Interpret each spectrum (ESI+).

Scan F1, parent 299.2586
big peaks [33-100%]: 141.1268 [C9H17O+],133.1006 [C10H13+],123.1160 [C9H15+],109.1002 [C8H13+],107.0849 [C8H11+],95.0853 [C7H11+],81.0698 [C6H9+],71.0859 [C5H11+]. mid-size peaks [8-33%]: 253.2528 [C17H33O+ loss of CH2O2],147.1162 [C11H15+],119.0852 [C9H11+],105.0690 [C8H9+],91.0536 [C7H7+],79.0543 [C6H7+].
Assignment: [M+H]+ of C18H34O3; best candidate, uncertain: 10-Oxooctadecanoic acid, CCCCCCCCC(=O)CCCCCCCCC(=O)O. Likely class: Fatty Acyls. RT = 6.2 min.
Possible structures for C18H34O3 [M+H]+ (probability): 10-Oxooctadecanoic acid, CCCCCCCCC(=O)CCCCCCCCC(=O)O 65%; none of these 35%

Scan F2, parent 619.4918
big peaks [33-100%]: 321.2401. mid-size peaks [8-33%]: 322.2437. small peaks [0-8%]: 323.2529 [C18H36NaO3+].
Assignment: Ion formula probably C36H68NaO6+. RT = 6.2 min

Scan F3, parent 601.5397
big peaks [33-100%]: 299.2581 [C18H35O3+],283.2630 [C18H35O2+],265.2523 [C18H33O+],247.2421 [C18H31+]. mid-size peaks [8-33%]: 300.2609,284.2663,281.2473 [C18H33O2+],263.2367 [C18H31O+],253.2525 [C17H33O+],245.2269 [C18H29+],163.1474 [C12H19+],153.1264 [C10H17O+],141.1267 [C9H17O+],139.1105 [C9H15O+].
Assignment: Ion formula probably C36H73O6+. Likely class: Fatty Acyls. RT = 6.3 min

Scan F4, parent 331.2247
big peaks [33-100%]: 331.2248 [C19H32NaO3+ (precursor)]. mid-size peaks [8-33%]: 95.0856 [C7H11+]. small peaks [0-8%]: 275.2387,149.1325 [C11H17+],109.1010 [C8H13+],95.0481 [C6H7O+],93.0720,91.0554,69.0678.
Assignment: Likely formula C19H32O3 ([M+Na]+, ion C19H32NaO3+). Another ion of the same compound would help confirm this. RT = 6.4 min

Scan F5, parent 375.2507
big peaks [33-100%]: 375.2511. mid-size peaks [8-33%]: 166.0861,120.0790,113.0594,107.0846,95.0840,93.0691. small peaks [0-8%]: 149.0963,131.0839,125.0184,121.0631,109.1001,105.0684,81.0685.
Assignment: Low-mass fragments fit 149.0963 C10H13O+, 109.1001 C8H13+, 107.0846 C8H11+, 93.0691 C7H9+. Formula candidates: C18H35N2O6+ (100% of fragment height). RT = 6.4 min

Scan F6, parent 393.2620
big peaks [33-100%]: 393.2620 [C21H38NaO5+ (precursor)]. mid-size peaks [8-33%]: 132.1014. small peaks [0-8%]: 391.2460,333.2360 [C19H34NaO3+ loss of C2H4O2],159.1142,119.0833,109.0976,107.0834,95.0846 [C7H11+],93.0685 [C7H9+],89.0602,83.0850 [C6H11+].
Assignment: Ion formula probably C21H38NaO5+. This scan alone may not settle the call. RT = 6.5 min.
Possible structures for C21H38O5 [M+Na]+ (probability): 1,4r-diacetoxy-2r-hydroxy-n-heptadeca-16-ene, C=CCCCCCCCCCCCC(CC(O)COC(C)=O)OC(C)=O 7%; 1,2r-diacetoxy-4r-hydroxy-n-heptadeca-16-ene, C=CCCCCCCCCCCCC(O)CC(COC(C)=O)OC(C)=O 3%; none of these 90%

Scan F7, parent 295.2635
big peaks [33-100%]: 113.0592 [C6H9O2+],95.0489 [C6H7O+]. mid-size peaks [8-33%]: 147.1155 [C11H15+],123.0788 [C8H11O+],121.1005 [C9H13+],109.1008 [C8H13+],95.0847 [C7H11+],93.0695 [C7H9+],81.0691 [C6H9+],79.0546 [C6H7+]. small peaks [0-8%]: 161.1293,133.1001 [C10H13+],119.0833,107.0826.
Assignment: Likely formula C19H34O2 ([M+H]+, ion C19H35O2+). RT = 6.5 min

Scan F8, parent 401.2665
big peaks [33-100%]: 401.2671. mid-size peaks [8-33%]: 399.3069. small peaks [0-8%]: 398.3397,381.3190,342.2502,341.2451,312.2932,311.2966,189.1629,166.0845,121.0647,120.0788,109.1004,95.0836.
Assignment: Mass differences fit C2H4O2 to 341.2451. Low-mass fragments fit 121.0647 C8H9O+, 109.1004 C8H13+. RT = 6.5 min

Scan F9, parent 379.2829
big peaks [33-100%]: 113.0593 [C6H9O2+],95.0482 [C6H7O+]. mid-size peaks [8-33%]: 379.2824 [C23H39O4+ (precursor)],377.2697,301.2502 [C21H33O+ loss of C2H6O3],219.2116,135.1142,121.1010 [C9H13+],109.1010 [C8H13+],95.0855 [C7H11+],93.0679,91.0537 [C7H7+],81.0690 [C6H9+],67.0543 [C5H7+].
Assignment: Likely formula C23H38O4 ([M+H]+, ion C23H39O4+). RT = 6.6 min.
Possible structures for C23H38O4 [M+H]+ (probability): Persenone A, CCCCCC=CCC=CCCCCCC=CC(=O)CC(O)COC(C)=O 49%; none of these 51%

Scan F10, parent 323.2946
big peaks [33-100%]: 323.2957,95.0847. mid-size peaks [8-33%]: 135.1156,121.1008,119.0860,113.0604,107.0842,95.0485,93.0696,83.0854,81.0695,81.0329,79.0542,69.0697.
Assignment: Low-mass fragments fit 135.1156 C10H15+, 121.1008 C9H13+, 119.0860 C9H11+, 95.0847 C7H11+, 93.0696 C7H9+, 83.0854 C6H11+, 81.0695 C6H9+, 79.0542 C6H7+, 69.0697 C5H9+. RT = 6.7 min

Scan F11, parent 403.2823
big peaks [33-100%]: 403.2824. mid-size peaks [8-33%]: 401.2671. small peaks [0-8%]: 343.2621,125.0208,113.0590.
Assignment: Ion formula probably C23H40NaO4+. This scan alone may not settle the call. RT = 6.7 min

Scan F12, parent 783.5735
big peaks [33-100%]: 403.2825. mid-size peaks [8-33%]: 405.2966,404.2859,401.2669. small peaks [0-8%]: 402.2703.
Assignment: Ion formula probably C46H80NaO8+. RT = 6.7 min

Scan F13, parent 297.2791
big peaks [33-100%]: 149.1319 [C11H17+],135.1163 [C10H15+],121.1003 [C9H13+],109.1003 [C8H13+],107.0849 [C8H11+],97.1006 [C7H13+],97.0645 [C6H9O+],95.0851 [C7H11+],93.0695 [C7H9+],83.0855 [C6H11+],81.0698 [C6H9+],79.0545 [C6H7+],69.0701 [C5H9+]. mid-size peaks [8-33%]: 163.1474 [C12H19+].
Assignment: Likely formula C19H36O2 ([M+H]+, ion C19H37O2+). Likely class: Fatty Acyls. RT = 6.7 min

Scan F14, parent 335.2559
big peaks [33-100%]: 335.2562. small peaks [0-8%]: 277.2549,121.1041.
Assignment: The ion is C19H36NaO3+. Another ion of the same compound would help confirm this. RT = 6.9 min

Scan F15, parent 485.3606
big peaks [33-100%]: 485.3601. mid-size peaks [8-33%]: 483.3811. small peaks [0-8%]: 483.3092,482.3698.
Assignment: Ion formula probably C29H50NaO4+. Another ion of the same compound would help confirm this. RT = 6.9 min

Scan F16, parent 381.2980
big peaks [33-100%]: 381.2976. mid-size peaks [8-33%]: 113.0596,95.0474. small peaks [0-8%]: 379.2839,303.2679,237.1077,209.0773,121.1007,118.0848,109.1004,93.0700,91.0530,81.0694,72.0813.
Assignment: Low-mass fragments fit 121.1007 C9H13+, 118.0848 C5H12NO2+, 113.0596 C6H9O2+, 109.1004 C8H13+, 93.0700 C7H9+, 81.0694 C6H9+, 72.0813 C4H10N+. RT = 6.9 min

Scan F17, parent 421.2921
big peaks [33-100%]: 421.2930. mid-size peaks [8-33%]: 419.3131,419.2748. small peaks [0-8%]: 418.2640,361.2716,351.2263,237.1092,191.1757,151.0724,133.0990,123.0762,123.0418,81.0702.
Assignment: Mass differences fit C2H4O2 to 361.2716. Low-mass fragments fit 81.0702 C6H9+. RT = 7.0 min

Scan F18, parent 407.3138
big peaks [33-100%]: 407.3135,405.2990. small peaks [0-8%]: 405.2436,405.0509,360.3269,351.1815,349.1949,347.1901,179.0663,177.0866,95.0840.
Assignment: Formula candidates: C25H43O4+ (35% of fragment height). RT = 7.0 min

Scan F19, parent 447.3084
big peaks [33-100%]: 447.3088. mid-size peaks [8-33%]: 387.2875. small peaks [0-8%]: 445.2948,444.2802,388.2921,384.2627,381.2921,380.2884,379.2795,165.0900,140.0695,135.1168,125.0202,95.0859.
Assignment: Mass differences fit C2H4O2 to 387.2875. Low-mass fragments fit 135.1168 C10H15+, 95.0859 C7H11+. RT = 7.0 min

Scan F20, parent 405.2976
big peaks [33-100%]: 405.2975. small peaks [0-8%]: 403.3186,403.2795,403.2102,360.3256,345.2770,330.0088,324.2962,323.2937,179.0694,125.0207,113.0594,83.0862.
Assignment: Mass differences fit C2H4O2 to 345.2770. Low-mass fragments fit 83.0862 C6H11+. RT = 7.1 min

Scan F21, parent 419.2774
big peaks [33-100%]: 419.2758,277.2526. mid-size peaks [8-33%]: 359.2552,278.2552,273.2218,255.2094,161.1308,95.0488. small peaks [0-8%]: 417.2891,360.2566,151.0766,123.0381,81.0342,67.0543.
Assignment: Mass differences fit C2H4O2 to 359.2552. Low-mass fragments fit 81.0342 C5H5O+, 67.0543 C5H7+. RT = 7.2 min

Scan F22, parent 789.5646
big peaks [33-100%]: 789.5634 [C48H78NaO7+ (precursor)]. small peaks [0-8%]: 787.5440,416.2850,415.2807,398.2755,397.2722 [C26H37O3+].
Assignment: [M+Na]+ of C48H78O7; probably CC(CCC(=O)O)C1CCC2C3C(O)CC4CC(OC(=O)CCC(C)C5CCC6C7CCC8CC(O)CCC8(C)C7CC(O)C56C)CCC4(C)C3CCC12C or a near isomer. Likely class: Steroids and steroid derivatives. RT = 7.4 min.
Possible structures for C48H78O7 [M+Na]+ (probability): CC(CCC(=O)O)C1CCC2C3C(O)CC4CC(OC(=O)CCC(C)C5CCC6C7CCC8CC(O)CCC8(C)C7CC(O)C56C)CCC4(C)C3CCC12C 18%; CC(CCC(=O)OC1CCC2(C)C(CCC3C2CC(O)C2(C)C(C(C)CCC(=O)O)CCC32)C1)C1CCC2C3CCC4CC(O)CCC4(C)C3CC(O)C12C 10%; CC(CCC(=O)OC1CCC2(C)C(C1)CC(O)C1C2CCC2(C)C(C(C)CCC(=O)O)CCC12)C1CCC2C3C(O)CC4CC(O)CCC4(C)C3CCC12C 7%; CC(CCC(=O)OC1CC2CC(O)CCC2(C)C2CCC3(C)C(C(C)CCC(=O)O)CCC3C12)C1CCC2C3C(O)CC4CC(O)CCC4(C)C3CCC12C 4%; CC(CCC(=O)OC1CCC2(C)C(CCC3C2CC(O)C2(C)C(C(C)CCC(=O)O)CCC32)C1)C1CCC2C3C(O)CC4CC(O)CCC4(C)C3CCC12C 3%; none of these 58%

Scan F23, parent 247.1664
big peaks [33-100%]: 124.0863 [C6H10N3+]. mid-size peaks [8-33%]: 165.1130 [C8H13N4+ loss of C4H6N2],148.0867 [C8H10N3+ loss of C4H9N3],125.0889,107.0587. small peaks [0-8%]: 189.1137 [C10H13N4+ loss of C2H6N2],83.0601 [C4H7N2+].
Assignment: Ion formula probably C12H19N6+. RT = 7.8 min

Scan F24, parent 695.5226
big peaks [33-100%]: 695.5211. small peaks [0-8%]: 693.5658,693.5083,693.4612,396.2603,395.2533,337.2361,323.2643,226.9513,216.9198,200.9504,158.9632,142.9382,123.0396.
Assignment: Ion formula probably C42H72NaO6+. RT = 7.9 min

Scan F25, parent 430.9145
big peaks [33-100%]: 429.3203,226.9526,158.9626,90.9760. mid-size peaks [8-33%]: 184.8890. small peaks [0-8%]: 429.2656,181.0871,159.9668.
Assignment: Likely salt cluster ion: C6H6O12Na7+. RT = 8.1 min

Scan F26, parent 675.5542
big peaks [33-100%]: 357.2794 [C24H37O2+]. mid-size peaks [8-33%]: 358.2821,339.2687 [C24H35O+],265.2531 [C18H33O+],200.9526. small peaks [0-8%]: 321.2578 [C24H33+],283.2609 [C18H35O2+],247.1670 [C16H23O2+],221.1525 [C14H21O2+],215.1794 [C16H23+],193.1219 [C12H17O2+],149.1330,135.1169 [C10H15+].
Assignment: Likely formula C42H74O6 ([M+H]+, ion C42H75O6+). Likely class: Steroids and steroid derivatives. RT = 8.1 min.
Possible structures for C42H74O6 [M+H]+ (probability): CCCCCCC(O)CCCCCCCCCCC(=O)OC1CCC2(C)C(CCC3C2CC(O)C2(C)C(C(C)CCC(=O)O)CCC32)C1 (in silico) 8%; CCCCCCC(O)CCCCCCCCCCC(=O)OC1CCC2(C)C(C1)CC(O)C1C2CCC2(C)C(C(C)CCC(=O)O)CCC12 (in silico) 6%; none of these 86%

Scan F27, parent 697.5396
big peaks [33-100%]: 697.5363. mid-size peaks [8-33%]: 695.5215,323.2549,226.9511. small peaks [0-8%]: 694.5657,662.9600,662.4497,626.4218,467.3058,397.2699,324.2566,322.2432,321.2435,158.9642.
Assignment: Ion formula probably C42H74NaO6+. RT = 8.1 min

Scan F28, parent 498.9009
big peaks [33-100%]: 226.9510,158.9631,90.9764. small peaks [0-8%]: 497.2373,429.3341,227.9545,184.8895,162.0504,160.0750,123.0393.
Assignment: Likely salt cluster ion: C7H3O10F6Na6+. RT = 8.3 min

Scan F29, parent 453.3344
big peaks [33-100%]: 187.0356 [C9H8NaO3+]. mid-size peaks [8-33%]: 453.3341 [C28H46NaO3+ (precursor)],188.0399. small peaks [0-8%]: 451.2240,315.1894 [C18H28NaO3+],237.1124,184.8871.
Assignment: Ion formula probably C28H46NaO3+. RT = 8.4 min.
Possible structures for C28H46O3 [M+Na]+ (probability): Cc1c(O)cc2c(c1C=O)OC(C)(CCCC(C)CCCC(C)CCCC(C)C)CC2 11%; Cc1cc(O)c(C=O)c2c1OC(C)(CCCC(C)CCCC(C)CCCC(C)C)CC2 10%; CC(=O)c1c(O)ccc2c1OC(C)(CCCC(C)CCCC(C)CCCC(C)C)CC2 6%; CC(=O)c1cc2c(cc1O)OC(C)(CCCC(C)CCCC(C)CCCC(C)C)CC2 4%; none of these 69%

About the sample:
Source: Homo sapiens
MS platform: maXis
Method: positive polarity, maXis Q-TOF
Material: homogenized human fecal material
Data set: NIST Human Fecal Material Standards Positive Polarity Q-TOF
